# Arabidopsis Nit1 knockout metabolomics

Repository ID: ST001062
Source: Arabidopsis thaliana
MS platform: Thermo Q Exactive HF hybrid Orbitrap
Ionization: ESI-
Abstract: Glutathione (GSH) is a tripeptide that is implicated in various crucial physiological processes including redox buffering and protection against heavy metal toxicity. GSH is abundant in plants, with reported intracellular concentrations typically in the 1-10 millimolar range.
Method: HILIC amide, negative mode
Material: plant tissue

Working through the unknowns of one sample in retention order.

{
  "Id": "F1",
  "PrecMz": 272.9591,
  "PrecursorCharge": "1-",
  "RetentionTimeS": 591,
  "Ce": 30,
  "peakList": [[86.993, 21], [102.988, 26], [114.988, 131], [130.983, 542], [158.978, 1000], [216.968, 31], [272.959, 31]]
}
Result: Reads as inorganic or metal-containing ion. Confidence 0.80.

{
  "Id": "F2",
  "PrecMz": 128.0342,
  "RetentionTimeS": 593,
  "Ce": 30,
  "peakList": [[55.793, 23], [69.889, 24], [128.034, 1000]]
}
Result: The ion is C5H6NO3-. This scan alone may not settle the call.

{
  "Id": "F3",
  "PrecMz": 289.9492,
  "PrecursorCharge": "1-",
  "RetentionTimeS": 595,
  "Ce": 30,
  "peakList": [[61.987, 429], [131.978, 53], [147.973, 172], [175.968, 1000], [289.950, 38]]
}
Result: Reads as inorganic or metal-containing ion. Confidence 0.80.

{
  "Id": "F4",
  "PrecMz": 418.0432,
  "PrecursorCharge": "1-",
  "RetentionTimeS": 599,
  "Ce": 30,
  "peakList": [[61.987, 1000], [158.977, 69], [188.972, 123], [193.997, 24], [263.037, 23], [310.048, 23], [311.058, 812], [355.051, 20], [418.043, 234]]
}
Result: Tentative formulas, best first: C10H18N3O11P2- 0.29. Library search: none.

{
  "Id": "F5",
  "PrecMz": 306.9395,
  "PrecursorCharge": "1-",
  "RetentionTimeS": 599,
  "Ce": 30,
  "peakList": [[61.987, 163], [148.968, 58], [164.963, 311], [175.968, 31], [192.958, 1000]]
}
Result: Reads as inorganic or metal-containing ion. Confidence 0.80.

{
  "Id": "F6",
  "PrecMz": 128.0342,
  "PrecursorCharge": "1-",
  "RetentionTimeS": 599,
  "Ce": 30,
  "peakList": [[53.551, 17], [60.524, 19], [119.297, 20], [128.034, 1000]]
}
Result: Tentative composition C5H6NO3-. This scan alone may not settle the call.

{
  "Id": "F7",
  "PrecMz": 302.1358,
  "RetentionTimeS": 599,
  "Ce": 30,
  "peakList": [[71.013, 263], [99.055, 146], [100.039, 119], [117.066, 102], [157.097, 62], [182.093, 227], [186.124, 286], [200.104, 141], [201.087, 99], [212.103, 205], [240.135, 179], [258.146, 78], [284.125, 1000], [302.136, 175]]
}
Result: Tentative composition C12H20N3O6-. Confidence 0.90.
Fragment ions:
m/z 71.013 C3H3O2-
m/z 99.055 C4H7N2O-
m/z 100.039 C4H6NO2-
m/z 117.066 C4H9N2O2- (C8H11NO4 lost)
m/z 157.097 C7H13N2O2- (C5H7NO4 lost)
m/z 182.093 C8H12N3O2- (C4H8O4 lost)
m/z 186.124 C8H16N3O2- (C4H4O4 lost)
m/z 201.087 C8H13N2O4- (C4H7NO2 lost)
m/z 240.135 C11H18N3O3- (CH2O3 lost)
m/z 302.136 precursor

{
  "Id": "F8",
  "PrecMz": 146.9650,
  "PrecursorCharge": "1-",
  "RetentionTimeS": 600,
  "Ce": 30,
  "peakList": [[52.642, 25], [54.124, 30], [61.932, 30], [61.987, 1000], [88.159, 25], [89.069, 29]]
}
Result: Reads as inorganic or metal-containing ion. This scan alone may not settle the call. Confidence 0.72.

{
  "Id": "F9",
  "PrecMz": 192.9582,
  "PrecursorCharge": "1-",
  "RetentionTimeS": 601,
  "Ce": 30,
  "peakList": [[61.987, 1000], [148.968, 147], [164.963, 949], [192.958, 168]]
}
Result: Reads as inorganic or metal-containing ion. This scan alone may not settle the call. Confidence 0.78.

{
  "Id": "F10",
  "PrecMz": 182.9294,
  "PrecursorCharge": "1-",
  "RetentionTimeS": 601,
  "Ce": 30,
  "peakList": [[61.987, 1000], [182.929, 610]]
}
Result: Reads as inorganic or metal-containing ion. This scan alone may not settle the call. Confidence 0.78.

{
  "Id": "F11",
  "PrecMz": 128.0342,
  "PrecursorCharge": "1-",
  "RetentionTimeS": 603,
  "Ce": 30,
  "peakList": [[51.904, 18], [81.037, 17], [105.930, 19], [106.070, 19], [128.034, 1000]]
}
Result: Tentative composition C5H6NO3-. This scan alone may not settle the call.

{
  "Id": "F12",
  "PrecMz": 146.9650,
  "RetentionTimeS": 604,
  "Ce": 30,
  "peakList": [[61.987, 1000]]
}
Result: Reads as inorganic or metal-containing ion. This scan alone may not settle the call. Confidence 0.73.

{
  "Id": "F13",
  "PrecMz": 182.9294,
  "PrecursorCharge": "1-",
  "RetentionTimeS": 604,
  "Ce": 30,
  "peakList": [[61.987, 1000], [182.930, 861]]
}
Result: Reads as inorganic or metal-containing ion. This scan alone may not settle the call. Confidence 0.78.

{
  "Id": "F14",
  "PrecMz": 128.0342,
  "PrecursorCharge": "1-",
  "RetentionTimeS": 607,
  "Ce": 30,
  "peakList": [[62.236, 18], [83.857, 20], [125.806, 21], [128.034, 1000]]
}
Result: Tentative composition C5H6NO3-. This scan alone may not settle the call.

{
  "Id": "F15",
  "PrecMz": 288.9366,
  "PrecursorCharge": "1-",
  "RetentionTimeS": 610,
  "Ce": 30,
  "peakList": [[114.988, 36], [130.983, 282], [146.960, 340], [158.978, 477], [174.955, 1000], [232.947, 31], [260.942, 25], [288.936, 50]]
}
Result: Reads as inorganic or metal-containing ion. Confidence 0.80.
